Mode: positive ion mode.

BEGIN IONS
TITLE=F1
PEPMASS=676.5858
95.0847 7 C7H11+
108.0478 9
149.0220 80 C8H5O3+
167.0331 19 C8H7O4+
184.0714 20 C9H12O4+•
216.1540 9
261.2652 8
264.2641 14
265.2680 11
271.2079 14
279.1086 11
279.1671 7
286.3082 62 C18H40NO+
305.1755 13
313.2715 10 C19H37O3+
321.2333 8
335.1758 19
338.3398 15 C22H44NO+
353.1933 8
509.1808 12
536.5023 100 C34H66NO3+
537.5004 34
538.5163 22 C34H68NO3+
539.5048 12
565.2518 24
621.3130 13
622.3160 7
676.5898 11 precursor
END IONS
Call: Tentative composition C42H78NO5+. Estimated probability 0.60. tR 9.3 min.

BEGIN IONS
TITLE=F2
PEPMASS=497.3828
107.0521 8
109.0650 26 C7H9O+
109.1084 8
110.0729 8
120.9718 7
123.1182 8
124.8482 7
138.0633 7
153.0530 15 C8H9O3+
177.1656 7
181.0478 100 C9H9O4+
182.0508 14
183.0475 9
199.0557 9
254.2830 20
258.2751 9
268.2961 12
269.2448 8 C17H33O2+
272.3339 8
340.3520 7
397.3667 10 C25H49O3+
454.3291 20 C26H46O6+•
478.5389 18
494.5655 17
495.2953 10
495.3401 22
495.5681 12
497.3766 15 precursor
END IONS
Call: Tentative composition C29H53O6+. Estimated probability 0.58. tR 9.9 min.

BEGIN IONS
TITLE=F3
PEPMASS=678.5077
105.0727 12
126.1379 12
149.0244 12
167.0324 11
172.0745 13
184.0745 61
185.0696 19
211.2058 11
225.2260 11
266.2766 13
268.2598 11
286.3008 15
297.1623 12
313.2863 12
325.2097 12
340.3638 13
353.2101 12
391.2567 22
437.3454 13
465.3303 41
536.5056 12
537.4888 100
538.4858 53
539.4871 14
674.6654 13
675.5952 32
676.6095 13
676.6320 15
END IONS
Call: Mass differences fit C2H8NO4P to 537.4888. tR 10.1 min.

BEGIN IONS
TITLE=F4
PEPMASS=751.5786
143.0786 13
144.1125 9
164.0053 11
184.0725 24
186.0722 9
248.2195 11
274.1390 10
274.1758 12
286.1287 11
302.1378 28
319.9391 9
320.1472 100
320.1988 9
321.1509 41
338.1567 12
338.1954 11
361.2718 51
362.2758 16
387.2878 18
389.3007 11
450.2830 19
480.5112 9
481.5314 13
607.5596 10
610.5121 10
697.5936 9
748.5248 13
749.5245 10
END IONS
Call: Formula candidates: C43H79N2O8+, score 0.12. tR 10.7 min.

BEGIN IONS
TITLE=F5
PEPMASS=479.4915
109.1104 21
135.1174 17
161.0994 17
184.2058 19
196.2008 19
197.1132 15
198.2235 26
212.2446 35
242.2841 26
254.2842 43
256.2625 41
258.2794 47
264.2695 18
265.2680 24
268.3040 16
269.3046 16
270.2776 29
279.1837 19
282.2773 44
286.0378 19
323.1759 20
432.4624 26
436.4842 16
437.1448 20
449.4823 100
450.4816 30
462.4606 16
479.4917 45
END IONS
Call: Mass differences fit CH2O to 449.4823. Fragments with one fitting formula: 135.1174 C10H15+. Formula candidates: C31H63N2O+, score 0.40. tR 11.1 min.

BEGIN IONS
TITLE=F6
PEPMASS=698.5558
132.1036 3
163.0763 5
164.0078 5
181.0483 18 C9H9O4+
181.0852 3
182.0499 3
189.0534 3
207.0636 8 C11H11O4+
209.0779 13
210.0830 2
225.0783 3
227.1003 2
235.0586 10 C12H11O5+
253.0691 100 C12H13O6+
254.0725 21
271.0806 7 C12H15O7+
271.1347 2
309.1300 24 C16H21O6+
310.1365 5
312.1398 2
327.1447 10
328.1530 6
383.2138 2
560.4969 14
561.5059 9 C33H69O6+
562.5182 3
695.6426 4
695.7103 2
END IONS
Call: Tentative composition C40H76NO8+. Estimated probability 0.69. tR 11.3 min.

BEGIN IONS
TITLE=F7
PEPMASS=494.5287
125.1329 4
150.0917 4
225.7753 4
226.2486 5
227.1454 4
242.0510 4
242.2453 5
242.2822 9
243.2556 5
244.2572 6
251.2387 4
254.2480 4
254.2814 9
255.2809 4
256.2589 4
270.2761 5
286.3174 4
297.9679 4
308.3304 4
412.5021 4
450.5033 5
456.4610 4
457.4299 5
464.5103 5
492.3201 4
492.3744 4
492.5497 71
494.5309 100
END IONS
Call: Fragments with one fitting formula: 150.0917 C9H12NO+, 125.1329 C9H17+. tR 11.5 min.

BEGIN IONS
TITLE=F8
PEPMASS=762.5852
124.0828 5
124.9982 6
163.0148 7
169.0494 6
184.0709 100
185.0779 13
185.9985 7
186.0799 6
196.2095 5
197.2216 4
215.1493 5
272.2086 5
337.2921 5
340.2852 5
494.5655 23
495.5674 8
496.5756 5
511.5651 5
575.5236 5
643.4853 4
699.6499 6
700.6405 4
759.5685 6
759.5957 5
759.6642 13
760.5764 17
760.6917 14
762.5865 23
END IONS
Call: Tentative composition C42H83NO8P+. What was isolated is the M+2 isotope of that ion. tR 12.0 min.

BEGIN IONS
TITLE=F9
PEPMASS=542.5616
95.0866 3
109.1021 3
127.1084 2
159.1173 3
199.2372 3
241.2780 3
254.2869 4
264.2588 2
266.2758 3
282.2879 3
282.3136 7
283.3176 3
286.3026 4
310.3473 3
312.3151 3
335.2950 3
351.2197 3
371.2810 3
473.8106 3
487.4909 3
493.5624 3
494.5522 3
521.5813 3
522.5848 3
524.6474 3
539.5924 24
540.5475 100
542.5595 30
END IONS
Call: Formula candidates: C38H72N+, score 0.15. tR 12.2 min.

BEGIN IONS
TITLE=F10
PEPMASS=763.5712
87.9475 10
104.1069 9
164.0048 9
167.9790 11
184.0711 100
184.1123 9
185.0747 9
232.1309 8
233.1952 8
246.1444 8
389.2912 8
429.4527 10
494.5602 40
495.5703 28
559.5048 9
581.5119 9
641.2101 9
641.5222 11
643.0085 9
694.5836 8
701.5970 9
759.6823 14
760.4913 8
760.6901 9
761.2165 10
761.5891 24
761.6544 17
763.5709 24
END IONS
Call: Tentative composition C44H80N2O6P+. Some main peaks are unassigned, so the spectrum may be mixed. tR 12.3 min.

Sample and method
Organism: Homo sapiens
Acquired on: maXis
Sample: treatment: culture in medium at set pH; clinical group: cystic fibrosis; dose: pH 7.5; material: cystic fibrosis sputum
Dataset: WinCF pH Experiment Dec 2015
